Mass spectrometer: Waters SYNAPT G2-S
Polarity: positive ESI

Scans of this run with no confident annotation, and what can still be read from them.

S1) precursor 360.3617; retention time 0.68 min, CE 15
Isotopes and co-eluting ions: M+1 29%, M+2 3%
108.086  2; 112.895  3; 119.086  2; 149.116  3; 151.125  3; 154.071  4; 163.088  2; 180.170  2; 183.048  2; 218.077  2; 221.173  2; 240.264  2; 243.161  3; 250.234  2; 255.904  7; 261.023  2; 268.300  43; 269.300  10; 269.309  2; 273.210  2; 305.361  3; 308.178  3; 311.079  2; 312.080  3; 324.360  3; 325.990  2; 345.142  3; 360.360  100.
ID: [M]+ of C25H46N; a weak lead is Cetalkonium, CCCCCCCCCCCCCCCC[N+](C)(C)Cc1ccccc1 or something close to it. Estimated probability 0.58.
Ranked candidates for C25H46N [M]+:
Cetalkonium, CCCCCCCCCCCCCCCC[N+](C)(C)Cc1ccccc1, p=0.58
benzyl-diethyl-tetradecylazanium, CCCCCCCCCCCCCC[N+](CC)(CC)Cc1ccccc1, p=0.04
something else, p=0.38

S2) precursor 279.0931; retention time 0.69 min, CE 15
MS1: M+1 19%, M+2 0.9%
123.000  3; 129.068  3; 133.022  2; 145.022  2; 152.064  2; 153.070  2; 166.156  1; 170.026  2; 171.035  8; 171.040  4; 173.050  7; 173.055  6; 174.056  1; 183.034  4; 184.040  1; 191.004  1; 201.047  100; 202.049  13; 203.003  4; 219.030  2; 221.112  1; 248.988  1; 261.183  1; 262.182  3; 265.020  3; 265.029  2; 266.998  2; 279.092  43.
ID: [M+H]+ of C18H15OP; best candidate, uncertain: Triphenylphosphine oxide, O=P(c1ccccc1)(c1ccccc1)c1ccccc1. A better scan would help confirm this. Estimated probability 0.69.
Ranked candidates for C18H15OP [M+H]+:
Triphenylphosphine oxide, O=P(c1ccccc1)(c1ccccc1)c1ccccc1, p=0.69
something else, p=0.31

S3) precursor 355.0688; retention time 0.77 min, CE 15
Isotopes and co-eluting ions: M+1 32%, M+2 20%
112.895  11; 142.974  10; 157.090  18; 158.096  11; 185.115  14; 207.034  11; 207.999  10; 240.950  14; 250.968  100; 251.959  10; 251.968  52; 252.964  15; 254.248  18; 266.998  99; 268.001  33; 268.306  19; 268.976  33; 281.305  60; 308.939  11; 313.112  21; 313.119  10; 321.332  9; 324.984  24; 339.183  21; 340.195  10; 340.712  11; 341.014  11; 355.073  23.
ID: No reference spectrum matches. No formula scored well. By mass alone: 158.096 C11H12N+.

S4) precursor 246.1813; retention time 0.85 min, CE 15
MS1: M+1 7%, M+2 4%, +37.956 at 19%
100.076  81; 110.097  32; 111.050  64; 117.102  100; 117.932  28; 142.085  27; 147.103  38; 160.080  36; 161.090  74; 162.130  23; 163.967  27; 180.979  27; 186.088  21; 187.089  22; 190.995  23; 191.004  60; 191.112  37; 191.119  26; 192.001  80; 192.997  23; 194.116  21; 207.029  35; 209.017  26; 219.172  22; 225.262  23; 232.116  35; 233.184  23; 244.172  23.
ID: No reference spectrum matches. No formula scored well. Precursor loses HCN to 219.172. By mass alone: 117.102 C5H13N2O+, 110.097 C7H12N+.

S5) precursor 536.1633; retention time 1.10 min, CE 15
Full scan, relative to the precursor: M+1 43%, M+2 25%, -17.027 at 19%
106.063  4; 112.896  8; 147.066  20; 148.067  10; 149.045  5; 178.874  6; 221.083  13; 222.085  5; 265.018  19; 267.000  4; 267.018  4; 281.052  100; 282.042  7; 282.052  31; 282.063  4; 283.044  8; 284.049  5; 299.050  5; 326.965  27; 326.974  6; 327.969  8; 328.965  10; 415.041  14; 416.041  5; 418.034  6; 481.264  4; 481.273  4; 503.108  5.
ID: Likely siloxane background ion. Estimated probability 0.95.

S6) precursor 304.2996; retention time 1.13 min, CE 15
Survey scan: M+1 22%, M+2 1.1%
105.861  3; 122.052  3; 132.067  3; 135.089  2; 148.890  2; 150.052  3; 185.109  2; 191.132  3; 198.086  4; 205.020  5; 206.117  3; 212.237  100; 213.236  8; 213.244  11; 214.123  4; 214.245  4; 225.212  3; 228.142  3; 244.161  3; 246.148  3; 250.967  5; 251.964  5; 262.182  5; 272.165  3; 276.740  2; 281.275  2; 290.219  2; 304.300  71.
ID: [M]+ of C21H38N; a weak lead is Benzododecinium, CCCCCCCCCCCC[N+](C)(C)Cc1ccccc1 or something close to it. Estimated probability 0.58.
Ranked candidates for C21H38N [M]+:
Benzododecinium, CCCCCCCCCCCC[N+](C)(C)Cc1ccccc1, p=0.58
something else, p=0.42

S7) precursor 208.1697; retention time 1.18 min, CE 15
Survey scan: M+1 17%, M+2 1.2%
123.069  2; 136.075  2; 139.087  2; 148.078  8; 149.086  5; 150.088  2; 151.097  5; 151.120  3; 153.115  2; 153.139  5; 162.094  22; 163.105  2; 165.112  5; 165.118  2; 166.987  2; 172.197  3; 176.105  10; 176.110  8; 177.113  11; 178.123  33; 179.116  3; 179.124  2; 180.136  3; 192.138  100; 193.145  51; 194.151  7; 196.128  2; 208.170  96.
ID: Best ion formula, uncertain: C13H22NO+. A better scan would help confirm this. Estimated probability 0.81.

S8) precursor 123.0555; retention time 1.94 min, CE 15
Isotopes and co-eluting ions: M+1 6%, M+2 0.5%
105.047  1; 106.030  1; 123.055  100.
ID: Ion formula C6H7N2O+; adduct and structure open. A better scan would help confirm this.

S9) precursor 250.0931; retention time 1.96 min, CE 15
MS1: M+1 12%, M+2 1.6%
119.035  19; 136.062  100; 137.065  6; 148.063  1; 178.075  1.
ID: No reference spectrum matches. No formula scored well.

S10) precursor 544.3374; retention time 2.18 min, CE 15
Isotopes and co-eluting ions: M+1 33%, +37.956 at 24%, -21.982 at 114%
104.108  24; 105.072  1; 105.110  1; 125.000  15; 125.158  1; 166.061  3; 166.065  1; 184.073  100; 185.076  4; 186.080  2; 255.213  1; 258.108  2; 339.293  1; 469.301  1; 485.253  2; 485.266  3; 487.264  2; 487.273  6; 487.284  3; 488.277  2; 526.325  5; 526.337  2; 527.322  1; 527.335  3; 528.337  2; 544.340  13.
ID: Main product ions: 184.073 C5H15NO4P+, 104.108 C5H14NO+. Probably LPC 20:4, C28H50NO7P, as [M+H]+. Estimated probability 0.90.

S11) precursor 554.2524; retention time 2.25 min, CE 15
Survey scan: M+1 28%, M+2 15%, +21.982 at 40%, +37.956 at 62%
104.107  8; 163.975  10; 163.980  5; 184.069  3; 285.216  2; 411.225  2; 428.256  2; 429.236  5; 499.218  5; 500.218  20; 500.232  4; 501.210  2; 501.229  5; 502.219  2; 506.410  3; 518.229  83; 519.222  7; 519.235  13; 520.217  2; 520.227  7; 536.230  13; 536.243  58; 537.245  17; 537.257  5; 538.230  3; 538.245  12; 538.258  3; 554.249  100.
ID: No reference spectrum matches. No formula scored well. Precursor loses H2O to 536.243. By mass alone: 104.107 C5H14NO+.

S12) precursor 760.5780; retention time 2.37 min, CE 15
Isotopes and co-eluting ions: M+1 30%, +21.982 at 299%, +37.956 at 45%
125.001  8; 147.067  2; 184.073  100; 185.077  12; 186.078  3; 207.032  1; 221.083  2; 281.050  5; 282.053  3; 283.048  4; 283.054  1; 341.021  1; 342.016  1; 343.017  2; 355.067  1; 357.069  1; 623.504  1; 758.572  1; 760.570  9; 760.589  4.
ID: Ion C42H83NO8P+, likely [M+H]+ of C42H82NO8P; structure open. Class: Glycerophospholipids. A better scan would help confirm this. Estimated probability 0.84.

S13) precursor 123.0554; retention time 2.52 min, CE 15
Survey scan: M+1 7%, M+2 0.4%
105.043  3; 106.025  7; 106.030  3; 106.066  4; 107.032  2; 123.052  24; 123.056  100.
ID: Best ion formula, uncertain: C6H7N2O+.

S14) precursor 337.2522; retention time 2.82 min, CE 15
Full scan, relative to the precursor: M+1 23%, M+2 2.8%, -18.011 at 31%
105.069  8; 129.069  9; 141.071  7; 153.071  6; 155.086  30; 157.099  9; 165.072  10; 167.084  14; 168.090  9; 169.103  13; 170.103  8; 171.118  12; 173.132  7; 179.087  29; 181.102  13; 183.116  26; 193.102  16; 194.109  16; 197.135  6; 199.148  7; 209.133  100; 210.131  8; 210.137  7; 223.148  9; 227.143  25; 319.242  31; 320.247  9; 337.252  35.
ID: Probably not a sample metabolite as such: calcium adduct ion, CaC18H37N2O+. Estimated probability 0.60.

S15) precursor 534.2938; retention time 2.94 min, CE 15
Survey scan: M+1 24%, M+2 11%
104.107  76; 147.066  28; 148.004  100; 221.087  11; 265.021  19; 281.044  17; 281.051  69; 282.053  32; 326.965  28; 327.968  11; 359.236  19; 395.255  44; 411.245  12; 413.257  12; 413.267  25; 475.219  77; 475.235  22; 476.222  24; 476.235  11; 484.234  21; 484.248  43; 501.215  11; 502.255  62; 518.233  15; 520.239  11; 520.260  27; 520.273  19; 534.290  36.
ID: Best ion formula, uncertain: C24H50KNO7P+. A better scan would help confirm this.
